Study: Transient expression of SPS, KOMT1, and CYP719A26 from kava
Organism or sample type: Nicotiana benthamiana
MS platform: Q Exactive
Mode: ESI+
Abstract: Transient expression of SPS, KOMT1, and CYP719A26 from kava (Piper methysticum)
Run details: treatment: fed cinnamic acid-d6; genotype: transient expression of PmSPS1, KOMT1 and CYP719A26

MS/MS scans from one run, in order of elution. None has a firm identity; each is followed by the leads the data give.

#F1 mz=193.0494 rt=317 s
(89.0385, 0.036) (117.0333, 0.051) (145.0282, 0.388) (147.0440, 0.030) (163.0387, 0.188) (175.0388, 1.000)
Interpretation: Tentatively Methylenedioxycinnamic acid, O=C(O)C=Cc1ccc2c(c1)OCO2 (C10H8O4, [M+H]+). Class: Cinnamic acids and derivatives.
Ranked candidates for C10H8O4 [M+H]+: Methylenedioxycinnamic acid, O=C(O)C=Cc1ccc2c(c1)OCO2 (0.62); 2-(1,3-benzodioxin-4-ylidene)acetic acid, O=C(O)C=C1OCOc2ccccc21 (0.06); not listed (0.32)
Peak assignments: 117.0333 = C8H5O+ (C2H4O3 lost); 145.0282 = C9H5O2+ (CH4O2 lost); 163.0387 = C9H7O3+ (CH2O lost); 175.0388 = C10H7O3+ (H2O lost)

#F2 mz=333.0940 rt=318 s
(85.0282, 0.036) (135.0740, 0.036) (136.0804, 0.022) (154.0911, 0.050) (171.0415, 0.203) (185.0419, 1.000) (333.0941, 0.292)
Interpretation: Tentatively 1-O-trans-cinnamoyl-beta-D-glucopyranose, O=C(C=Cc1ccccc1)OC1OC(CO)C(O)C(O)C1O or a related isomer (C15H18O7, [M+Na]+).
Ranked candidates for C15H18O7 [M+Na]+: 1-O-trans-cinnamoyl-beta-D-glucopyranose, O=C(C=Cc1ccccc1)OC1OC(CO)C(O)C(O)C1O (0.57); not listed (0.43)
Peak assignments: 171.0415 = C9H8NaO2+ (C6H10O5 lost); 185.0419 = C6H10NaO5+ (C9H8O2 lost); 333.0941 = C15H18NaO7+ (precursor)

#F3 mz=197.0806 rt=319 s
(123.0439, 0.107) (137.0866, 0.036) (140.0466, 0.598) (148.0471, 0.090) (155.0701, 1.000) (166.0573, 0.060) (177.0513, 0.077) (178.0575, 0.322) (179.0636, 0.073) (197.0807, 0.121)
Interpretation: Tentatively 3',5'-Dimethoxy-4'-hydroxyacetophenone, COc1cc(C(C)=O)cc(OC)c1O or a related isomer (C10H12O4, [M+H]+).
Ranked candidates for C10H12O4 [M+H]+: 3',5'-Dimethoxy-4'-hydroxyacetophenone, COc1cc(C(C)=O)cc(OC)c1O (0.26); 1-(3-hydroxy-4,5-dimethoxyphenyl)ethanone, COc1cc(C(C)=O)cc(O)c1OC (0.03); not listed (0.71)
Peak assignments: 123.0439 = C7H7O2+ (C3H6O2 lost); 140.0466 = C7H8O3+•; 155.0701 = C8H11O3+ (C2H2O lost); 197.0807 = C10H13O4+ (precursor)

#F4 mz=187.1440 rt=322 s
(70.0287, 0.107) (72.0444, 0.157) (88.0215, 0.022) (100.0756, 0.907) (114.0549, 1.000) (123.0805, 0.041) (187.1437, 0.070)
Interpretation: [M+H]+ of C9H18N2O2, probably N,N-diethylmorpholine-4-carboxamide, CCN(CC)C(=O)N1CCOCC1. Class: Oxazinanes.
Ranked candidates for C9H18N2O2 [M+H]+: N,N-diethylmorpholine-4-carboxamide, CCN(CC)C(=O)N1CCOCC1 (0.77); not listed (0.23)
Peak assignments: 70.0287 = C3H4NO+ (C6H15NO lost); 72.0444 = C3H6NO+ (C6H13NO lost); 100.0756 = C5H10NO+ methylene-morpholinium; 114.0549 = C5H8NO2+ (C4H11N lost); 123.0805 = C8H11O+ (CH8N2O lost); 187.1437 = C9H19N2O2+ (precursor)

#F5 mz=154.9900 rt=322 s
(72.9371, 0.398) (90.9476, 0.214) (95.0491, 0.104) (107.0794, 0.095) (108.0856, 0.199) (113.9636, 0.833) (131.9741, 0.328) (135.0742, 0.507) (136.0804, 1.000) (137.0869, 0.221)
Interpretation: Reads as iron adduct ion (FeC4H7N2O+).

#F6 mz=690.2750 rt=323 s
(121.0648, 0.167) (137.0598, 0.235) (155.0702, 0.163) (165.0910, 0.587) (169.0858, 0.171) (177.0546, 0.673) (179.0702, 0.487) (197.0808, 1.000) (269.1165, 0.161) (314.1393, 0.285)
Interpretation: Tentative composition C34H44NO14+.
Peak assignments: 121.0648 = C8H9O+; 137.0598 = C8H9O2+; 155.0702 = C8H11O3+; 165.0910 = C10H13O2+; 169.0858 = C9H13O3+; 177.0546 = C10H9O3+; 179.0702 = C10H11O3+; 197.0808 = C10H13O4+; 269.1165 = C17H17O3+

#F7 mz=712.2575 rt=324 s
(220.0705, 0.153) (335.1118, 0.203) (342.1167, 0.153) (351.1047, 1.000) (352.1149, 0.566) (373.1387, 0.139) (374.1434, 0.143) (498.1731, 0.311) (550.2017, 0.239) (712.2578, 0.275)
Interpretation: C34H43NNaO14+; most likely C34H43NO14 as [M+Na]+. No structure assigned. A better scan would help confirm this.
Peak assignments: 220.0705 = C10H13NaO4+•; 335.1118 = C17H19O7+; 351.1047 = C15H20NaO8+; 352.1149 = C18H19NNaO5+; 374.1434 = C16H24NO9+; 498.1731 = C24H29NNaO9+; 550.2017 = C25H35NaO12+•; 712.2578 = C34H43NNaO14+ (precursor)

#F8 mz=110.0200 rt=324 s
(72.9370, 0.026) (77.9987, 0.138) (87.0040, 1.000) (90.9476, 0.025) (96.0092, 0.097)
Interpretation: Reads as magnesium adduct ion (MgC2H4N3O+). A better scan would help confirm this.

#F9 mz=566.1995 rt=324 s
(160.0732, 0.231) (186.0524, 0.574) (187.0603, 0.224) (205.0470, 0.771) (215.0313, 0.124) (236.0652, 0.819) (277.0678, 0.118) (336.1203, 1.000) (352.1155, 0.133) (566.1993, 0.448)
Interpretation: C28H33NNaO10+; most likely C28H33NO10 as [M+Na]+. No structure assigned.
Peak assignments: 160.0732 = C8H11NNaO+; 186.0524 = C9H9NNaO2+; 187.0603 = C8H11O5+; 205.0470 = C9H10NaO4+; 215.0313 = C10H8NaO4+; 236.0652 = C10H13NaO5+•; 277.0678 = C12H14NaO6+; 336.1203 = C18H19NNaO4+; 352.1155 = C18H19NNaO5+; 566.1993 = C28H33NNaO10+ (precursor)

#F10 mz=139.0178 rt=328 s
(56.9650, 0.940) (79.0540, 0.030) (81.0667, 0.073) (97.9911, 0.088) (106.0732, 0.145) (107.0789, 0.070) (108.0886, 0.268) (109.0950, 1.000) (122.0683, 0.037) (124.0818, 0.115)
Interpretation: Reads as calcium adduct ion (CaC4H7N2O+). A better scan would help confirm this.

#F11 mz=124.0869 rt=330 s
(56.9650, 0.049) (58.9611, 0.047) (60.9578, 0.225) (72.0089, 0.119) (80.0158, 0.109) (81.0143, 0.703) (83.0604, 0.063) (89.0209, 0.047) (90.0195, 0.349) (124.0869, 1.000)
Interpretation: Small ions: 83.0604 C4H7N2+. No formula scored well. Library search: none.

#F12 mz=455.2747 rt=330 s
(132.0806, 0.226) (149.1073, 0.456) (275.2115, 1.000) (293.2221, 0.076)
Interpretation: C23H39N2O7+; most likely C23H38N2O7 as [M+H]+. No structure assigned.
Peak assignments: 132.0806 = C9H10N+; 149.1073 = C9H13N2+; 275.2115 = C17H27N2O+ (C6H12O6 lost); 293.2221 = C17H29N2O2+ (C6H10O5 lost)

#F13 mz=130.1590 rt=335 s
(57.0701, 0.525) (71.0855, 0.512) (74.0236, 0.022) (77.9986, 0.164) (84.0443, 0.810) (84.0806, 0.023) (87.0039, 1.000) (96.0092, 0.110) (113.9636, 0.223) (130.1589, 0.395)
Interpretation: Composition C8H20N+; not identified further. Some main peaks are unassigned, so the spectrum may be mixed.

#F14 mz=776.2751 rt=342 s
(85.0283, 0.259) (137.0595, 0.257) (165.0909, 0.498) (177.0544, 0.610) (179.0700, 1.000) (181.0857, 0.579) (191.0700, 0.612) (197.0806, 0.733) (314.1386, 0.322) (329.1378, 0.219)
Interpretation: Tentative composition C37H46NO17+.
Peak assignments: 85.0283 = C4H5O2+; 137.0595 = C8H9O2+; 165.0909 = C10H13O2+; 177.0544 = C10H9O3+; 179.0700 = C10H11O3+; 181.0857 = C10H13O3+; 191.0700 = C11H11O3+; 197.0806 = C10H13O4+; 314.1386 = C18H20NO4+; 329.1378 = C19H21O5+

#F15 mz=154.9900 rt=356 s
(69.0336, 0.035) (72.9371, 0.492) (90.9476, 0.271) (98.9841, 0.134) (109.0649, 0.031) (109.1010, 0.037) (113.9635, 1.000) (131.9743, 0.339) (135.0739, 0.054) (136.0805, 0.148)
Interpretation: Likely inorganic or metal-containing ion.
